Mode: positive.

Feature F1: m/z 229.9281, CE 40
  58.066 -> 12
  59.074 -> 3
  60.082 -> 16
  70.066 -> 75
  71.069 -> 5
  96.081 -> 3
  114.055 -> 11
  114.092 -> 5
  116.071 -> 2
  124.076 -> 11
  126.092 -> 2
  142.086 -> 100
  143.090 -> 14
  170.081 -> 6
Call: No annotation. The spectrum may be mixed. RT = 3.3 min

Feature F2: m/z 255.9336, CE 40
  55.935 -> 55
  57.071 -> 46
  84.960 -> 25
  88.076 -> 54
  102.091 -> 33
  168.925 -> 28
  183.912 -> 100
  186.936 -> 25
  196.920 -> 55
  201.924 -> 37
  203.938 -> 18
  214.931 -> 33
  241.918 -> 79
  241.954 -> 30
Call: Likely inorganic or metal-containing ion. Confidence 0.80. The spectrum may be mixed. RT = 4.6 min

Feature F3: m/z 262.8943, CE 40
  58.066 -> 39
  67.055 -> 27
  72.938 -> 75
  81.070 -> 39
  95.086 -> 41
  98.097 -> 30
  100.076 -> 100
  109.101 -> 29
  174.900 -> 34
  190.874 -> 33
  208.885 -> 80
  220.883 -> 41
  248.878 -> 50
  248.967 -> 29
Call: By mass alone: 58.066 C3H8N+. The spectrum may be mixed. RT = 4.5 min

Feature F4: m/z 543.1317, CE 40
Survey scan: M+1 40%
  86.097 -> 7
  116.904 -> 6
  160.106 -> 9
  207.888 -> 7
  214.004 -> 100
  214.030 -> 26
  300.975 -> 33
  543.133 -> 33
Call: Candidate ion formulas, none certain: C26H22F3N4O4S+, score 0.16. By mass alone: 86.097 C5H12N+. RT = 3.5 min

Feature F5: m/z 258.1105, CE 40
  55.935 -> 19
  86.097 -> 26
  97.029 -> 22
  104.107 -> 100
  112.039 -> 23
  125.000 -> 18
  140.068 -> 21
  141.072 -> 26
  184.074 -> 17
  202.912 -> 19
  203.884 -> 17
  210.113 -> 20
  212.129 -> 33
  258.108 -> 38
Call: Fragments: 112.039 C5H6NO2+, 104.107 C5H14NO+, 86.097 C5H12N+. The ion is C8H21NO6P+. The spectrum may be mixed. RT = 3.8 min

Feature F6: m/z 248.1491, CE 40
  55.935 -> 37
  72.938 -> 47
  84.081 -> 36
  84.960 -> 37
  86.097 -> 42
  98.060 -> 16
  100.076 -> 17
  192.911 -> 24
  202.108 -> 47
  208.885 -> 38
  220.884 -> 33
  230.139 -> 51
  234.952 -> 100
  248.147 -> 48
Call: Ion formula probably C11H22NO5+. This spectrum alone may not be enough to confirm it. Much of the strong signal is not assigned to this ion. The spectrum may be mixed. RT = 3.9 min

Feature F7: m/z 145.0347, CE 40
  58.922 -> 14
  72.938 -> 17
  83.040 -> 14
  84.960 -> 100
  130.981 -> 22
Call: Likely inorganic or metal-containing ion. This scan alone may not settle the call. Confidence 0.78. The spectrum may be mixed. RT = 4.5 min

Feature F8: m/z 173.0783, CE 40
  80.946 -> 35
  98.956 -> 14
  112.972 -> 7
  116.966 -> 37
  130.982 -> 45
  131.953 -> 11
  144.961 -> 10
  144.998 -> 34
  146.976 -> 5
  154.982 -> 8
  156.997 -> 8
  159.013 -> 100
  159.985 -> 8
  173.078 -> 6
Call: Ion formula probably C6H14NaO4+. Much of the strong signal is not assigned to this ion. The spectrum may be mixed. RT = 4.1 min

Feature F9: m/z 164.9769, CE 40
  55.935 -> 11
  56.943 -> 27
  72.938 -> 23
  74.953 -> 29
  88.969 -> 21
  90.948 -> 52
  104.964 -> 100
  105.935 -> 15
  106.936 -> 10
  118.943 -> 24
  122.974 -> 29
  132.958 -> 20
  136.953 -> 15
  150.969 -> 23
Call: Likely inorganic or metal-containing ion. Confidence 0.80. The spectrum may be mixed. RT = 4.1 min

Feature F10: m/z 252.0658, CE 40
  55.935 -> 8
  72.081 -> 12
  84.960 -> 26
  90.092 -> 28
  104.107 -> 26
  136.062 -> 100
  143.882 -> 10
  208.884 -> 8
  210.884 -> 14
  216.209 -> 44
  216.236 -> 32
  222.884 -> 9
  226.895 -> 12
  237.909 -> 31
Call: By mass alone: 104.107 C5H14NO+, 90.092 C4H12NO+, 72.081 C4H10N+. The spectrum may be mixed. RT = 4.5 min

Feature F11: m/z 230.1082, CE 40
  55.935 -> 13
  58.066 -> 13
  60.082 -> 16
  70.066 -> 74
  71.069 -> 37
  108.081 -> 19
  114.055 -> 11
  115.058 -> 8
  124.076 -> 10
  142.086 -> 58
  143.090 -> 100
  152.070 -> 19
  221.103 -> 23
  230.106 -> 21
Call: Not annotated. The spectrum may be mixed. RT = 4.7 min

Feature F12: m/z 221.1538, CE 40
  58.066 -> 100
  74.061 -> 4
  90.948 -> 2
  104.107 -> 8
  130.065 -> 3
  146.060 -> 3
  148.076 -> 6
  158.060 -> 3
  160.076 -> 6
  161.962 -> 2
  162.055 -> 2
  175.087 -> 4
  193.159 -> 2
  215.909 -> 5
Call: Ion formula probably C14H21O2+. This spectrum alone may not be enough to confirm it. The spectrum may be mixed. RT = 4.7 min

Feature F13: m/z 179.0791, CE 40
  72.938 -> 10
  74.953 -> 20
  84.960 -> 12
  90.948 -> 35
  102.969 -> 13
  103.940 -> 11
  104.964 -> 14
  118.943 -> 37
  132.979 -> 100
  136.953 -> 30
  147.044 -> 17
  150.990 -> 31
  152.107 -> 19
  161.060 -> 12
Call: Not annotated. The spectrum may be mixed. RT = 4.5 min

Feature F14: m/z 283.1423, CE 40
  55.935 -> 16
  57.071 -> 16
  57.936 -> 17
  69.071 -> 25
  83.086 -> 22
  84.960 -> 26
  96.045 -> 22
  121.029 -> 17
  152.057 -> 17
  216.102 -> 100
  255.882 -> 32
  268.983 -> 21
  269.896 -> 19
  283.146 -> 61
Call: By mass alone: 96.045 C5H6NO+, 83.086 C6H11+, 69.071 C5H9+, 57.071 C4H9+. The spectrum may be mixed. RT = 4.6 min

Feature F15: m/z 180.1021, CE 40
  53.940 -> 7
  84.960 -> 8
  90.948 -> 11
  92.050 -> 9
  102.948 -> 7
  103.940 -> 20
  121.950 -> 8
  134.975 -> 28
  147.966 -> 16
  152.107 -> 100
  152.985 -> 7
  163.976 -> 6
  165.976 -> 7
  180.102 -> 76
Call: Main product ions: 152.107 C9H14NO+, 92.050 C6H6N+. [M+H]+ of C10H13NO2; best candidate, uncertain: fusaric acid, CCCCc1ccc(C(=O)O)nc1. Confidence 0.52. The spectrum may be mixed. RT = 4.0 min.
Possible structures for C10H13NO2 [M+H]+ (probability): fusaric acid, CCCCc1ccc(C(=O)O)nc1, p=0.52; other, p=0.48

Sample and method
Organism or sample type: Triticum aestivum
Instrument: Thermo Q Exactive HF-X Orbitrap
Sample metadata: material: grain; extract: 80% methanol; strain: Zhoumai 22; method: positive polarity, C18; chromatography: Reversed phase; Thermo Hypersil GOLD C18 (100 x 2.1mm, 1.9um); sample source: wheat grains
Title: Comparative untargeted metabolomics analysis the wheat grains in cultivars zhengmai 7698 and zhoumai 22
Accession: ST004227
